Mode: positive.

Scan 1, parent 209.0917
70.065: 1000 C4H8N+
181.097: 771 C9H13N2O2+
121.084: 591
84.044: 529 C4H6NO+
120.081: 468 C8H10N+
110.071: 411
150.067: 243 C9H10O2+•
121.042: 188
66.891: 164
65.901: 164
Annotation?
Ion formula probably C10H13N2O3+. Likely class: Carboxylic acids and derivatives. (p = 0.80) The spectrum may be mixed. Retention time: 417 s. Collision energy 40.
Candidates for C10H14N2O4 [M+H-H2O]+, with the chance of each: 0.20 PyroGlu-Pro, O=C1CCC(C(=O)N2CCCC2C(=O)O)N1; 0.80 other

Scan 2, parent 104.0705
58.065: 1000 C3H8N+
60.081: 823 C3H10N+
104.071: 181 C4H10NO2+ (precursor)
61.011: 90
87.044: 84 C4H7O2+
56.050: 81 C3H6N+
What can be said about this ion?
The ion is C4H10NO2+. (p = 1.00) The spectrum may be mixed. Retention time: 138 s. Collision energy 40.
Candidates, with the chance of each: 0.30 gamma-Butyrolactone, O=C1CCCO1 as [M+NH4]+; 0.06 3-amino-1-hydroxybutan-2-one, CC(N)C(=O)CO as [M+H]+; 0.05 N-Ethylglycine, CCNCC(=O)O as [M+H]+; 0.59 other

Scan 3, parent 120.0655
74.060: 1000 C3H8NO+
56.050: 507 C3H6N+
103.054: 345
102.055: 207 C4H8NO2+
72.081: 193
93.070: 186
73.084: 131
84.044: 89 C4H6NO+
105.104: 62
50.962: 58
Which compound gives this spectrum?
Tentatively threonine, CC(O)C(N)C(=O)O or a related isomer (C4H9NO3, [M+H]+). Likely class: Carboxylic acids and derivatives. (p = 0.68) The spectrum may be mixed. Retention time: 245 s. Collision energy 40.
Candidates for C4H9NO3 [M+H]+, with the chance of each: 0.31 threonine, CC(O)C(N)C(=O)O; 0.69 other

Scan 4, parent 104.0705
58.065: 1000 C3H8N+
60.081: 495 C3H10N+
87.044: 151 C4H7O2+
104.071: 143 C4H10NO2+ (precursor)
86.060: 111 C4H8NO+
69.034: 95 C4H5O+
61.011: 87
56.050: 84 C3H6N+
84.015: 34
Best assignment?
Ion C4H10NO2+, likely [M+H]+ of C4H9NO2; structure open. (p = 0.87) The spectrum may be mixed. Retention time: 668 s. Collision energy 40.

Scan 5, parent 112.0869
112.087: 1000 C5H10N3+ (precursor)
95.060: 308 C5H7N2+
96.044: 298
70.065: 270 C4H8N+
95.024: 120
78.034: 98
68.050: 68 C4H6N+
55.054: 59 C4H7+
57.084: 56
What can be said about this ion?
Ion C5H10N3+, likely [M+H]+ of C5H9N3; structure open. (p = 0.73). Retention time: 281 s. Collision energy 40.
Candidates for C5H9N3 [M+H]+, with the chance of each: 0.15 2,5-dihydropyrrole-1-carboximidamide, N=C(N)N1CC=CC1; 0.06 5-imino-3,4-dihydro-2H-pyridin-6-amine, N=C1CCCN=C1N; 0.79 other

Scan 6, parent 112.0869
112.087: 1000 C5H10N3+ (precursor)
95.060: 503 C5H7N2+
96.044: 218
70.065: 213 C4H8N+
95.024: 124
82.999: 74
83.927: 71
Which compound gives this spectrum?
Ion formula probably C5H10N3+. This spectrum alone may not be enough to confirm it. (p = 0.84) The spectrum may be mixed. Retention time: 348 s. Collision energy 40.
Candidates for C5H9N3 [M+H]+, with the chance of each: 0.10 2,5-dihydropyrrole-1-carboximidamide, N=C(N)N1CC=CC1; 0.08 6-methyl-4,5-dihydropyrimidin-2-amine, CC1=NC(N)=NCC1; 0.07 Histamine, NCCc1c[nH]cn1; 0.03 5-imino-3,4-dihydro-2H-pyridin-6-amine, N=C1CCCN=C1N; 0.72 other

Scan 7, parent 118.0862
72.081: 1000 C4H10N+
55.055: 114 C4H7+
118.086: 37 C5H12NO2+ (precursor)
Annotation?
The ion is C5H12NO2+. Likely class: Carboxylic acids and derivatives. (p = 1.00). Retention time: 179 s. Collision energy 40.

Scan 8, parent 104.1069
104.107: 1000 C5H14NO+ (precursor)
58.065: 315 C3H8N+
60.081: 159 C3H10N+
61.011: 38
87.044: 34
56.050: 18 C3H6N+
Annotation?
Tentatively Choline, C[N+](C)(C)CCO or a related isomer (C5H14NO, [M]+). Likely class: Organonitrogen compounds. (p = 0.59). Retention time: 305 s. Collision energy 40.
Candidates for C5H14NO [M]+, with the chance of each: 0.45 Choline, C[N+](C)(C)CCO; 0.55 other

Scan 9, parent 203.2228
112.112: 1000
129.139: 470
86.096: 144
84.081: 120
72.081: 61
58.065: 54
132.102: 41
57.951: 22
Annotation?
The ion is C10H27N4+. Much of the strong signal is not assigned to this ion. Retention time: 673 s. Collision energy 40.

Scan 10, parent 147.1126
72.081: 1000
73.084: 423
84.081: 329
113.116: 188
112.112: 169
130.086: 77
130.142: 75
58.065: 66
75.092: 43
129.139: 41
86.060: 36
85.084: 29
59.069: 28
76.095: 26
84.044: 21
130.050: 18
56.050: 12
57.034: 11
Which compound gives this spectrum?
Neutral losses: C2H5NO2 to 72.081. By mass alone: 130.086 C6H12NO2+, 84.081 C5H10N+, 72.081 C4H10N+, 58.065 C3H8N+. No formula scored well. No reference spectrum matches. The spectrum may be mixed. Retention time: 574 s. Collision energy 40.

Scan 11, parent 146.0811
72.081: 1000 C4H10N+
84.081: 669 C5H10N+
84.044: 484 C4H6NO+
130.050: 195 C5H8NO3+
73.084: 171
112.112: 156
123.964: 148
60.044: 99 C2H6NO+
92.108: 98
52.986: 92
What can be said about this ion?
Ion C6H12NO3+, likely [M+H]+ of C6H11NO3; structure open. (p = 0.83). Retention time: 400 s. Collision energy 40.

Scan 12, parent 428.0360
136.062: 1000 C5H6N5+
97.028: 55 C5H5O2+
144.927: 21
178.073: 13
147.930: 12
203.934: 12
365.216: 12
53.067: 12
Identity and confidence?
[M+H]+ of C10H15N5O10P2; probably Adenosine 5'-diphosphate, Nc1ncnc2c1ncn2C1OC(COP(=O)(O)OP(=O)(O)O)C(O)C1O or a near isomer. (p = 0.78). Retention time: 703 s. Collision energy 40.
Candidates for C10H15N5O10P2 [M+H]+, with the chance of each: 0.16 Adenosine 5'-diphosphate, Nc1ncnc2c1ncn2C1OC(COP(=O)(O)OP(=O)(O)O)C(O)C1O; 0.09 Adenosine 3',5'-diphosphate, Nc1ncnc2c1ncn2C1OC(COP(=O)(O)O)C(OP(=O)(O)O)C1O; 0.07 adenosine-2'-5'-diphosphate, Nc1ncnc2c1ncn2C1OC(COP(=O)(O)O)C(O)C1OP(=O)(O)O; 0.68 other

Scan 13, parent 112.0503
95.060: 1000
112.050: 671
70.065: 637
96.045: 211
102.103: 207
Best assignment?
Ion formula probably C4H6N3O+. Retention time: 741 s. Collision energy 40.

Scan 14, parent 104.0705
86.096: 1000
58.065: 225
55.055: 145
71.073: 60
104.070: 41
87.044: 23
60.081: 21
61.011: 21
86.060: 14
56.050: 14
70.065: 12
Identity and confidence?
Ion C4H10NO2+, likely [M+H]+ of C4H9NO2; structure open. Much of the strong signal is not assigned to this ion. The spectrum may be mixed. Retention time: 502 s. Collision energy 40.

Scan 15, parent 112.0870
112.087: 1000 C5H10N3+ (precursor)
95.060: 513 C5H7N2+
70.065: 395 C4H8N+
95.024: 151
96.044: 121
92.061: 77
Best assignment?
Ion C5H10N3+, likely [M+H]+ of C5H9N3; structure open. (p = 0.87) The spectrum may be mixed. Retention time: 250 s. Collision energy 40.
Candidates for C5H9N3 [M+H]+, with the chance of each: 0.24 Histamine, NCCc1c[nH]cn1; 0.13 2,5-dihydropyrrole-1-carboximidamide, N=C(N)N1CC=CC1; 0.63 other

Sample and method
Organism: Mus musculus
Mass spectrometer: Thermo Q Exactive Orbitrap
Material: T cells
Extract: 80% methanol
Run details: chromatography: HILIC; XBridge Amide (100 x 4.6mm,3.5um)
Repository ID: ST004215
